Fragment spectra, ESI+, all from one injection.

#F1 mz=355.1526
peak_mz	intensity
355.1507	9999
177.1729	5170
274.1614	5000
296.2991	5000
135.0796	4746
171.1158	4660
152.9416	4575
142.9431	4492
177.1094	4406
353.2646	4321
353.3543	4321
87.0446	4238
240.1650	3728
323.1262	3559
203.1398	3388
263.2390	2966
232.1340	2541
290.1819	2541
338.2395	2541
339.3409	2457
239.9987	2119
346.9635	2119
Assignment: Neutral losses: CH4O to 323.1262. Small ions: 87.0446 C4H7O2+. Observed at 6.0 min.

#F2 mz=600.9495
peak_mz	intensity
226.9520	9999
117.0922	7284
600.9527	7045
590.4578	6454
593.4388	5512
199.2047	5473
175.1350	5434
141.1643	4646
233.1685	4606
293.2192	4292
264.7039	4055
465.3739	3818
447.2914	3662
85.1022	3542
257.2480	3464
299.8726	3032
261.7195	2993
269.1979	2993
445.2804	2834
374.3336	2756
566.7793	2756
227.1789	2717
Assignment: Small ions: 141.1643 C10H21+, 117.0922 C6H13O2+, 85.1022 C6H13+. Observed at 9.8 min.

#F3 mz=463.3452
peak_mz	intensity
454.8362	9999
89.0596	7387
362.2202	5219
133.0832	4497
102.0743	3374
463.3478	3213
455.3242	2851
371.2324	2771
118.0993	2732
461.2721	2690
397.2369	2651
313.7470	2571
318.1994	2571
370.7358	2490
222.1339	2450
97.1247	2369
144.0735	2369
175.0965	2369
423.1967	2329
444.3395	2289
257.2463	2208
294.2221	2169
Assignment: Tentative composition C28H47O5+. A better scan would help confirm this. Much of the strong signal is not assigned to this ion. Observed at 6.7 min.

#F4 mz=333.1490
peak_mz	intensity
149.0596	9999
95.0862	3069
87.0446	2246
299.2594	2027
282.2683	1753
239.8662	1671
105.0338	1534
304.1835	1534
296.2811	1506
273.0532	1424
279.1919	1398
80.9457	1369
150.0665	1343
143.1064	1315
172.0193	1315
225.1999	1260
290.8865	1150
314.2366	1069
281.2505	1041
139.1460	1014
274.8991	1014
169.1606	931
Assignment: Small ions: 95.0862 C7H11+, 87.0446 C4H7O2+. Tentative formulas, best first: C22H21O3+ 0.22. Observed at 5.7 min.

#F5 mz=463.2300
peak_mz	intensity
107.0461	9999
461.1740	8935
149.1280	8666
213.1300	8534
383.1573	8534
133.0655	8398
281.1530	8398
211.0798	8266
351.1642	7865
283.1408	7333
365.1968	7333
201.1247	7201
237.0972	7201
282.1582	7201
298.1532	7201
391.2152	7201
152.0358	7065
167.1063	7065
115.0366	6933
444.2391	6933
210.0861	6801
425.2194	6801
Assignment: Tentative composition C25H35O8+. A better scan would help confirm this. Much of the strong signal is not assigned to this ion. Observed at 3.8 min.

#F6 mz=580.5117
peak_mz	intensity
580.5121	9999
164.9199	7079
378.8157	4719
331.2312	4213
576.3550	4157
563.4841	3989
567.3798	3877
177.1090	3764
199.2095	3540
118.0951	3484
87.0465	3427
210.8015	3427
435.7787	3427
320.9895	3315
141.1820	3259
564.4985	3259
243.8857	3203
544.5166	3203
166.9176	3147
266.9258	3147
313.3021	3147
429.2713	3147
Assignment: Tentative composition C32H70NO7+. A better scan would help confirm this. Much of the strong signal is not assigned to this ion. Observed at 9.5 min.

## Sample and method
Source: Homo sapiens
Instrument: maXis
Sample: treatment: personal products resumed; material: skin swab, Arm; method: C18 positive ESI, maXis Q-TOF; clinical group: healthy; time: week 8
Title: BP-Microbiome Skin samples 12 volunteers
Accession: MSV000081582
